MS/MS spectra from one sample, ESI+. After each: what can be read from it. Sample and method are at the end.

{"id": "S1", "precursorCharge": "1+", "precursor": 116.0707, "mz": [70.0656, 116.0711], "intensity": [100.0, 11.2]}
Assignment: Ion C5H10NO2+, likely [M+H]+ of C5H9NO2; structure open. Elutes at 348 s. Energy setting: 35.
Ranked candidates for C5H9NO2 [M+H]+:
  Proline, O=C(O)C1CCCN1 0.37
  Allylglycine, C=CCC(N)C(=O)O 0.04
  something else 0.59
Assigned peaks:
  70.0656 = C4H8N+ (CH2O2 lost)
  116.0711 = C5H10NO2+ (precursor)

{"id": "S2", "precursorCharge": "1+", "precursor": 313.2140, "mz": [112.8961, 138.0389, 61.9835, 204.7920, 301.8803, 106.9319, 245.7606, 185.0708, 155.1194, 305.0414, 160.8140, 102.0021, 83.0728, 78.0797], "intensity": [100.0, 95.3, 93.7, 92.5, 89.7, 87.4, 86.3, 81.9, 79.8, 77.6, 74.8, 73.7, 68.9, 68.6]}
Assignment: Ion formula C16H34KO3+; adduct and structure open. Another ion of the same compound would help confirm this. Much of the strong signal is not assigned to this ion. Elutes at 349 s. Energy setting: 35.

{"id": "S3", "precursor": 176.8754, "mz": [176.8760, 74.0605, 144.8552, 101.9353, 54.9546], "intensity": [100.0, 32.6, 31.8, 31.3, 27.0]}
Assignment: Likely inorganic or metal-containing ion. Elutes at 349 s. Energy setting: 35.

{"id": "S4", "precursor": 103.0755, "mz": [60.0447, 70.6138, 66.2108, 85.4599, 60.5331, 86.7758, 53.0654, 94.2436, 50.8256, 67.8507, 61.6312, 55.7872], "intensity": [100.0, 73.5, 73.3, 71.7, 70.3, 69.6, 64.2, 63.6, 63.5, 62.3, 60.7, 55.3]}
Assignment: Ion formula C5H11O2+; adduct and structure open. This scan alone may not settle the call. Much of the strong signal is not assigned to this ion. Elutes at 349 s. Energy setting: 35.

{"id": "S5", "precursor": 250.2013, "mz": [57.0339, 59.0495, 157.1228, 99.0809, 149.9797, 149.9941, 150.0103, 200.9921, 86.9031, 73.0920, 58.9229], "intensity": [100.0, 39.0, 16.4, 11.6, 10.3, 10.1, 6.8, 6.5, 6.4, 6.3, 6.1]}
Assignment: Best ion formula, uncertain: C12H28NO4+. Elutes at 350 s. Energy setting: 35.
Ranked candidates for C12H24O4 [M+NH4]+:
  C=CCOCC(C)OCC(C)OCC(C)O 0.31
  2-[2-(2-prop-2-enoxypropoxy)propoxy]propan-1-ol, C=CCOC(C)COC(C)COC(C)CO 0.05
  something else 0.64
Assigned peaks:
  57.0339 = C3H5O+
  59.0495 = C3H7O+
  99.0809 = C6H11O+
  157.1228 = C9H17O2+ (C3H11NO2 lost)

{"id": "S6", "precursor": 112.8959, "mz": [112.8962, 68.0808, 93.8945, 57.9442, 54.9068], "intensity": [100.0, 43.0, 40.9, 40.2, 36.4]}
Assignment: Likely inorganic or metal-containing ion. Elutes at 350 s. Energy setting: 35.

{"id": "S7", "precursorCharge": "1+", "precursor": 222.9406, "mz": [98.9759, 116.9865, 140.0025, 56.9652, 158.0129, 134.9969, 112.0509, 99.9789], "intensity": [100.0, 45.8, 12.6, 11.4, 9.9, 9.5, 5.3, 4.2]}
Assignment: Likely inorganic or metal-containing ion. Elutes at 351 s. Energy setting: 35.

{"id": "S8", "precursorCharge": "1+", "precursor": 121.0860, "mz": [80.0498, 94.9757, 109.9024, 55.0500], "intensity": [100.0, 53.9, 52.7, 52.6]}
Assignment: Best ion formula, uncertain: C5H13O3+. Much of the strong signal is not assigned to this ion. Elutes at 351 s. Energy setting: 35.

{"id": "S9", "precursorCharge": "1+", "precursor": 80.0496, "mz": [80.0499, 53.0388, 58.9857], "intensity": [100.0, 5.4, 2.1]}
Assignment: Ion formula C5H6N+; adduct and structure open. This scan alone may not settle the call. Elutes at 352 s. Energy setting: 35.
Assigned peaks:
  53.0388 = C4H5+ (HCN lost)
  80.0499 = C5H6N+ (precursor)

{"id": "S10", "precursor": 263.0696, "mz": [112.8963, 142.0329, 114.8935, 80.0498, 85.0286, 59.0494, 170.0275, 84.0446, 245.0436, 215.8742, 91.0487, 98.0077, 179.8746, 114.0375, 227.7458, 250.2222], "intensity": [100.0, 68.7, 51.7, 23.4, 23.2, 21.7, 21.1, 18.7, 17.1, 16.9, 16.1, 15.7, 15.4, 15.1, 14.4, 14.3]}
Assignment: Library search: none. Formula: undetermined. Elutes at 353 s. Energy setting: 35.

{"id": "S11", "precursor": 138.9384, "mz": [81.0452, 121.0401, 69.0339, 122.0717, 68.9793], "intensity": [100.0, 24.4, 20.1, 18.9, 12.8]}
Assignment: Best ion formula, uncertain: C4HClNaS+. Much of the strong signal is not assigned to this ion. The spectrum may be mixed. Elutes at 353 s. Energy setting: 35.

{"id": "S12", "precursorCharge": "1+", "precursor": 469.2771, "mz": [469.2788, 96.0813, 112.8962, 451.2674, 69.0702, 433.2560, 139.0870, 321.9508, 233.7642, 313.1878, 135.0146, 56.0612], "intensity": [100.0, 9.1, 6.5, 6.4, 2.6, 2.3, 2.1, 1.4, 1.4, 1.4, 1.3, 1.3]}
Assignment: [M+H]+ of C21H36N6O6, probably O=C(O)CCCCCNc1nc(NCCCCCC(=O)O)nc(NCCCCCC(=O)O)n1. Elutes at 353 s. Energy setting: 35.
Ranked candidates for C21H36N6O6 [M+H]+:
  O=C(O)CCCCCNc1nc(NCCCCCC(=O)O)nc(NCCCCCC(=O)O)n1 0.70
  something else 0.30
Assigned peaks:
  69.0702 = C5H9+
  96.0813 = C6H10N+
  139.0870 = C7H11N2O+
  313.1878 = C14H25N4O4+
  451.2674 = C21H35N6O5+ (H2O lost)
  469.2788 = C21H37N6O6+ (precursor)

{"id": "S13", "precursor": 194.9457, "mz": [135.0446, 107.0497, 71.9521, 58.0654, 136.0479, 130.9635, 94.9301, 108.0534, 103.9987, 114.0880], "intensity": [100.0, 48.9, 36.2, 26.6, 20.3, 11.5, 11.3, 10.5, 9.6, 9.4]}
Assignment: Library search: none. Formula: undetermined. Elutes at 354 s. Energy setting: 35.

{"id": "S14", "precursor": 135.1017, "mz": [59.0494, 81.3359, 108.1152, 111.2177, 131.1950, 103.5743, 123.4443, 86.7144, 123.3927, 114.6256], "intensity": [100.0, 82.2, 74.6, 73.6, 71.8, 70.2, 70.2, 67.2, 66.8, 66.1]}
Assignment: Ion formula C6H15O3+; adduct and structure open. This scan alone may not settle the call. Much of the strong signal is not assigned to this ion. Elutes at 354 s. Energy setting: 35.

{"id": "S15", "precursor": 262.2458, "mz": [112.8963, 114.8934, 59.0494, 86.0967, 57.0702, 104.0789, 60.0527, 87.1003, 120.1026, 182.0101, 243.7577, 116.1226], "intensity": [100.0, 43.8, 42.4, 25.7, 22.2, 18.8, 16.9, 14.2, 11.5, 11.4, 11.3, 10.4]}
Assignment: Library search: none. Formula: undetermined. Elutes at 354 s. Energy setting: 35.

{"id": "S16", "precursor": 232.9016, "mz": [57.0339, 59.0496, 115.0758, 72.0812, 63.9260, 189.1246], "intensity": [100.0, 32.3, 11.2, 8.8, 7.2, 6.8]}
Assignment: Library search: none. Formula: undetermined. The spectrum may be mixed. Elutes at 354 s. Energy setting: 35.

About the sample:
Sample origin: Vibrio cholerae
Instrument: Thermo Fusion Orbitrap
Study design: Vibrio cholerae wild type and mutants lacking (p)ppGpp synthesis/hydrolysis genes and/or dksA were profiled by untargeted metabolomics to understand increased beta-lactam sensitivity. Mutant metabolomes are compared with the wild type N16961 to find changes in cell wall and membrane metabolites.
Material: bacterial cells
Strain: N16961 background
Method: hilic pos
This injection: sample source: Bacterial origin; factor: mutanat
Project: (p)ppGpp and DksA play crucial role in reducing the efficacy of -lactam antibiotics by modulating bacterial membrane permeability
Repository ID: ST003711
